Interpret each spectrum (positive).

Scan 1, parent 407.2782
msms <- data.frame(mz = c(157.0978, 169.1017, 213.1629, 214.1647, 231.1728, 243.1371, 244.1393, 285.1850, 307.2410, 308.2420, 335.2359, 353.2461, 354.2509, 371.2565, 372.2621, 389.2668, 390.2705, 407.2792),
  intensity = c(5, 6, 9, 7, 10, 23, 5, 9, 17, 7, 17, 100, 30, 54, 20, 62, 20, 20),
  annotation = c(NA, "C13H13+", "C16H21+", NA, "C16H23O+", NA, NA, NA, "C23H31+", NA, "C24H31O+ (H8O4 lost)", "C24H33O2+ (3 H2O lost)", NA, "C24H35O3+ (2 H2O lost)", NA, "C24H37O4+ (H2O lost)", NA, "precursor"))
Identity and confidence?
Tentatively 3-alpha-7-beta-12-keto, CC(CCC(=O)O)C1CCC2C3C(O)CC4CC(O)CCC4(C)C3CC(=O)C12C (C24H38O5, [M+H]+). Likely class: Steroids and steroid derivatives. RT = 256 s.
Possible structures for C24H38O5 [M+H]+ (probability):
  3-alpha-7-beta-12-keto, CC(CCC(=O)O)C1CCC2C3C(O)CC4CC(O)CCC4(C)C3CC(=O)C12C: 0.56
  3alpha,12beta-Dihydroxy-11-oxo-5beta-cholan-24-oic Acid, CC(CCC(=O)O)C1CCC2C3CCC4CC(O)CCC4(C)C3C(=O)C(O)C12C: 0.05
  CC(CCC(=O)O)C1CC(=O)C2C3CCC4CC(O)CCC4(C)C3CC(O)C12C: 0.04
  other: 0.35

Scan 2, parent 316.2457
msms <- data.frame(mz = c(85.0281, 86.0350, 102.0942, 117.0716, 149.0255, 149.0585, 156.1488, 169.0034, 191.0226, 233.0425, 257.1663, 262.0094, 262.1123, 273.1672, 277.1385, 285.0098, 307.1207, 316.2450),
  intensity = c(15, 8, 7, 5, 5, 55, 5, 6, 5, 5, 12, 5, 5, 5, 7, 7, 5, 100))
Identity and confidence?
Small ions: 156.1488 C8H18N3+, 85.0281 C4H5O2+. No confident formula. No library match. RT = 259 s

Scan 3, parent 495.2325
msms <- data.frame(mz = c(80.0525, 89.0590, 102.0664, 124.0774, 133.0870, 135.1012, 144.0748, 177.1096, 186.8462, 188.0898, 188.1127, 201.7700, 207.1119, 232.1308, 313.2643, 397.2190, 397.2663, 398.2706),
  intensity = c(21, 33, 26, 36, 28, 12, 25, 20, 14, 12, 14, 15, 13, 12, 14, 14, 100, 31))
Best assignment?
Small ions: 135.1012 C6H15O3+, 89.0590 C4H9O2+. Often a marker: 89.0590 (polyethylene glycol unit); isomers are possible. No confident formula. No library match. RT = 262 s

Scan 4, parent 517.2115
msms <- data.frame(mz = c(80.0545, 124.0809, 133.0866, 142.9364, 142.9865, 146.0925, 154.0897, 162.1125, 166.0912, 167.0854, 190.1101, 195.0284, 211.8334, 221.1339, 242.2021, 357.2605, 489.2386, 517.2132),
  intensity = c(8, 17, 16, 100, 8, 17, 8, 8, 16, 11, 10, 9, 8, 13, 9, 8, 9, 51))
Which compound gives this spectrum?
Small ions: 133.0866 C6H13O3+. Often a marker: 133.0866 (polyethylene glycol unit); isomers are possible. No confident formula. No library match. RT = 265 s

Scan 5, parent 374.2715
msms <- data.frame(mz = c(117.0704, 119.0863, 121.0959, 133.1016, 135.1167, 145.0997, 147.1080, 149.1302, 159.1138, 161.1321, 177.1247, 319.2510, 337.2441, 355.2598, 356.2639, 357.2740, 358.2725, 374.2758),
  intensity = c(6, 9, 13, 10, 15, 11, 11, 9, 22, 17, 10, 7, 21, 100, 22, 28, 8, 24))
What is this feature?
Ion formula C23H36NO3+; adduct and structure open. This scan alone may not settle the call. Some main peaks are unassigned, so the spectrum may be mixed. RT = 266 s

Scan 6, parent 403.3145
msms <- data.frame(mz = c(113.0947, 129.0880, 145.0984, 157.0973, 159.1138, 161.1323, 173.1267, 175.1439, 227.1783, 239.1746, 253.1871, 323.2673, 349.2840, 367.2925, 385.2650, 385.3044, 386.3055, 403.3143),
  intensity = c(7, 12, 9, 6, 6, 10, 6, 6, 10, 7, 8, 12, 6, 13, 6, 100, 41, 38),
  annotation = c(NA, NA, "C6H13N2O2+", "C7H13N2O2+", "C7H15N2O2+", "C12H17+", NA, "C8H19N2O2+", NA, NA, NA, "C19H35N2O2+ (C2H8O3 lost)", "C21H37N2O2+ (3 H2O lost)", NA, NA, "C21H41N2O4+ (H2O lost)", NA, "precursor"))
Identity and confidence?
Best ion formula, uncertain: C21H43N2O5+. This scan alone may not settle the call. RT = 268 s

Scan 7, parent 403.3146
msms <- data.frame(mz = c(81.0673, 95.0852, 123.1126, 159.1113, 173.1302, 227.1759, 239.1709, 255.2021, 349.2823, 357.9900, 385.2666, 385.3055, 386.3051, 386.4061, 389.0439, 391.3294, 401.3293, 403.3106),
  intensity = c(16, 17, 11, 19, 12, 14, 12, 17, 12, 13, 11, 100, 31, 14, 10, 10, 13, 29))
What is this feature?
Best ion formula, uncertain: C21H43N2O5+. This scan alone may not settle the call. RT = 269 s

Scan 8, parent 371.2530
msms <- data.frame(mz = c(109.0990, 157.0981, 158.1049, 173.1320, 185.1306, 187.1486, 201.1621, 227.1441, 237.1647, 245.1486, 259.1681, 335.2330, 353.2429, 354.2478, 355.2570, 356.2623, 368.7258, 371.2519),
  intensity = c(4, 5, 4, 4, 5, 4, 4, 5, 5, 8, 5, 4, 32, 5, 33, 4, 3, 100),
  annotation = c(NA, "C7H13N2O2+", NA, "C13H17+", NA, "C14H19+", NA, "C16H19O+", "C18H21+", "C11H21N2O4+", "C17H23O2+", "C19H31N2O3+ (2 H2O lost)", "C19H33N2O4+ (H2O lost)", NA, NA, NA, NA, "precursor"))
Identity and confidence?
Best ion formula, uncertain: C19H35N2O5+. This scan alone may not settle the call. RT = 269 s

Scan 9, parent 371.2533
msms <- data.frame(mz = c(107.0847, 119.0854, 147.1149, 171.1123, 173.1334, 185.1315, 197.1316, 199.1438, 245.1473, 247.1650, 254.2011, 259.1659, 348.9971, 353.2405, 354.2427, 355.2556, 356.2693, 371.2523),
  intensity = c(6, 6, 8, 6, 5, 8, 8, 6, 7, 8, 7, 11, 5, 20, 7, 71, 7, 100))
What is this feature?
Best ion formula, uncertain: C19H35N2O5+. This scan alone may not settle the call. RT = 270 s

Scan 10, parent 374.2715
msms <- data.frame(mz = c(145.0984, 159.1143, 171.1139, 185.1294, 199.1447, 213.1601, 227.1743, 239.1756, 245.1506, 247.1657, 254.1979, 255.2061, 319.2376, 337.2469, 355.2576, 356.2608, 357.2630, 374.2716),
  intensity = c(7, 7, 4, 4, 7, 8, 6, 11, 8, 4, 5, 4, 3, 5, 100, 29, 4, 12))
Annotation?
Best ion formula, uncertain: C23H36NO3+. This scan alone may not settle the call. Some main peaks are unassigned, so the spectrum may be mixed. RT = 271 s

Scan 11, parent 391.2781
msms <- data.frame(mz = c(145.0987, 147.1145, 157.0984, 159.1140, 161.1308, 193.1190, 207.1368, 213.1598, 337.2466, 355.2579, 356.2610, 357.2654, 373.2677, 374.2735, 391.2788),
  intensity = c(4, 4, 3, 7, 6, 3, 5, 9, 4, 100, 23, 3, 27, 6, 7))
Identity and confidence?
Losses from the precursor: H2O to 373.2677, 2 H2O to 355.2579. Candidate ion formulas, none certain: C19H39N2O6+, score 0.18. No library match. RT = 272 s

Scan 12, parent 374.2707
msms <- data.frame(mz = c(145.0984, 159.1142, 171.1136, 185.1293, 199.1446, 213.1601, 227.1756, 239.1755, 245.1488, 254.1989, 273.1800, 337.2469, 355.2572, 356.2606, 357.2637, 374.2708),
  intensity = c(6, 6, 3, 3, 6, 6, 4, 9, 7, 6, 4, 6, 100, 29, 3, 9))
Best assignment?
Best ion formula, uncertain: C23H36NO3+. This scan alone may not settle the call. Some main peaks are unassigned, so the spectrum may be mixed. RT = 272 s

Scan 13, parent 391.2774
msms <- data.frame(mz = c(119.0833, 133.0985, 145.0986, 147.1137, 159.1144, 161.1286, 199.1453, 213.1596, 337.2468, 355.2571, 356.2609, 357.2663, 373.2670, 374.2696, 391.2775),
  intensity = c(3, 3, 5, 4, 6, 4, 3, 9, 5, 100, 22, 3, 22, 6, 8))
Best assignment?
Losses from the precursor: H2O to 373.2670, 2 H2O to 355.2571. Candidate ion formulas, none certain: C19H39N2O6+, score 0.18. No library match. RT = 273 s

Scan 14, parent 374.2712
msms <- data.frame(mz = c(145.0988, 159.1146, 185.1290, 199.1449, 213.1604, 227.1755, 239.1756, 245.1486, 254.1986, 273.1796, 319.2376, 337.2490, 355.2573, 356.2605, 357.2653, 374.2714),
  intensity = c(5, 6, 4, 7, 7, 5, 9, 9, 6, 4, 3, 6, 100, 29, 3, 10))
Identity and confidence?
Best ion formula, uncertain: C23H36NO3+. This scan alone may not settle the call. Some main peaks are unassigned, so the spectrum may be mixed. RT = 274 s

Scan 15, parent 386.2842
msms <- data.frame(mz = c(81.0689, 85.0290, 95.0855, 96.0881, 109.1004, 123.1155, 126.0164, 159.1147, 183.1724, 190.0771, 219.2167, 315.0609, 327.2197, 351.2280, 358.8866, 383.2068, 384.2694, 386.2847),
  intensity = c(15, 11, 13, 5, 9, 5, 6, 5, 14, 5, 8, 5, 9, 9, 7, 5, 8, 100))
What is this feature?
Small ions: 95.0855 C7H11+, 85.0290 C4H5O2+. No confident formula. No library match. RT = 283 s

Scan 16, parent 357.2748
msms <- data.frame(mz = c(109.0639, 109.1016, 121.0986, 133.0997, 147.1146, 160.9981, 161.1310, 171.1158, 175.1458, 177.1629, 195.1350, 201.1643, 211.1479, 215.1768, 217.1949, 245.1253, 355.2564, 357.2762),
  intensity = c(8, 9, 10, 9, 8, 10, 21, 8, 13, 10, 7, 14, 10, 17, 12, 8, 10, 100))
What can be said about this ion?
Small ions: 109.1016 C8H13+. No confident formula. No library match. RT = 295 s

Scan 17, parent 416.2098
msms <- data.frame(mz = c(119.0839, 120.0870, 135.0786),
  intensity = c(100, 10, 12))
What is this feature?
Best ion formula, uncertain: C23H30NO6+. This scan alone may not settle the call. Some main peaks are unassigned, so the spectrum may be mixed. RT = 303 s

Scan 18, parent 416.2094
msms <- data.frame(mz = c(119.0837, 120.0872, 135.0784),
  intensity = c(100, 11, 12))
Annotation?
Best ion formula, uncertain: C23H30NO6+. This scan alone may not settle the call. Some main peaks are unassigned, so the spectrum may be mixed. RT = 304 s

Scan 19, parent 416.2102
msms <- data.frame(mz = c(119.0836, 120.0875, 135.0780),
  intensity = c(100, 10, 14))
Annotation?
Best ion formula, uncertain: C23H30NO6+. This scan alone may not settle the call. Some main peaks are unassigned, so the spectrum may be mixed. RT = 305 s

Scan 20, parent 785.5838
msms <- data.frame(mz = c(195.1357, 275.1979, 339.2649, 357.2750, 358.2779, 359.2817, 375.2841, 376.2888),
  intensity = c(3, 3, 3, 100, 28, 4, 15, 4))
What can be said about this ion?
Best ion formula, uncertain: C48H79O8+. The selected precursor is its M+2 isotope peak. RT = 312 s

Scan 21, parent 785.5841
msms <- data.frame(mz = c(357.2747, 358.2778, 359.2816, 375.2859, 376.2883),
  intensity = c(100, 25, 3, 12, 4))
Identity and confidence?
Best ion formula, uncertain: C48H79O8+. The selected precursor is its M+2 isotope peak. RT = 312 s

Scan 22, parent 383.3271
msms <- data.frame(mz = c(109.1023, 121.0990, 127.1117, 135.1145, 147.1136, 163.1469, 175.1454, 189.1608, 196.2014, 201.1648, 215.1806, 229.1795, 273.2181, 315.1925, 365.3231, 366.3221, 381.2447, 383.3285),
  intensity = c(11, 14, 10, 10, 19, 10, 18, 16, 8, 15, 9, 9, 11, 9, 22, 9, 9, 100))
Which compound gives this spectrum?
Small ions: 109.1023 C8H13+. No confident formula. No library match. RT = 317 s

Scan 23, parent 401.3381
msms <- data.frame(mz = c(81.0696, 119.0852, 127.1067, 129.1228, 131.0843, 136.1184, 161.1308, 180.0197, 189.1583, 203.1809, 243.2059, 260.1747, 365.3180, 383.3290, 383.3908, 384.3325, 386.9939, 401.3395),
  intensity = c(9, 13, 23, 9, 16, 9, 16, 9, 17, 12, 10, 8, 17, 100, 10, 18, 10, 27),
  annotation = c("C6H9+", "C9H11+", NA, NA, NA, NA, NA, NA, NA, "C15H23+", NA, NA, "C27H41+ (2 H2O lost)", "C27H43O+ (H2O lost)", NA, NA, NA, "precursor"))
Best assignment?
Ion formula C27H45O2+; adduct and structure open. This scan alone may not settle the call. RT = 318 s.
Possible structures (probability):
  alfacalcidol, C=C1C(=CC=C2CCCC3(C)C2CCC3C(C)CCCC(C)C)CC(O)CC1O as [M+H]+: 0.09
  7alpha,25-dihydroxycholesterol, CC(CCCC(C)(C)O)C1CCC2C3C(O)C=C4CC(O)CCC4(C)C3CCC12C as [M+H-H2O]+: 0.06
  25-epoxycholesterol, CC(CCC1OC1(C)C)C1CCC2C3CC=C4CC(O)CCC4(C)C3CCC12C as [M+H]+: 0.05
  24S,25-dihydroxycholesterol, CC(CCC(O)C(C)(C)O)C1CCC2C3CC=C4CC(O)CCC4(C)C3CCC12C as [M+H-H2O]+: 0.03
  24-oxocholesterol (LMST01010133), CC(C)C(=O)CCC(C)C1CCC2C3CC=C4CC(O)CCC4(C)C3CCC12C as [M+H]+: 0.03
  other: 0.74

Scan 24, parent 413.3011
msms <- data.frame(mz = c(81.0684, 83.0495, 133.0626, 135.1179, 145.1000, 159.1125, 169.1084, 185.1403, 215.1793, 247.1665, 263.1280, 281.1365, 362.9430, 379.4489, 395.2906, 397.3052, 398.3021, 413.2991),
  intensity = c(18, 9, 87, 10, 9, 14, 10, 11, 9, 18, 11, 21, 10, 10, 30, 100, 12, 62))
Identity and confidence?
Losses from the precursor: H2O to 395.2906. Small ions: 135.1179 C10H15+. Candidate ion formulas, none certain: C25H42NaO3+, score 0.33. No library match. RT = 322 s

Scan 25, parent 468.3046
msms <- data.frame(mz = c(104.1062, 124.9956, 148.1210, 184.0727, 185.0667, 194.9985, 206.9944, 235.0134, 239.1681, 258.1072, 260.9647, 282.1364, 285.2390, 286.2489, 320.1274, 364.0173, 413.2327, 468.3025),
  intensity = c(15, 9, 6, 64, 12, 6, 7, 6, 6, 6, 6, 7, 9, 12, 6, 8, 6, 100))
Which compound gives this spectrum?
Small ions: 104.1062 C5H14NO+. Often a marker: 104.1062 (choline); isomers are possible. No confident formula. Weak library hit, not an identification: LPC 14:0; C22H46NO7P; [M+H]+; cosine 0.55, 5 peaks. RT = 326 s

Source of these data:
Source: Homo sapiens
MS platform: impact
Preparation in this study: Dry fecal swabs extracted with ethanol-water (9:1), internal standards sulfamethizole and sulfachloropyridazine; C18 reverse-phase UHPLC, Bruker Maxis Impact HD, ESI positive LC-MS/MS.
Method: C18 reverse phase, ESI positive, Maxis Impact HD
Extract: ethanol-water (9:1)
Material: feces
Time: day 6
Clinical group: healthy
Project: Malawi Legume Study
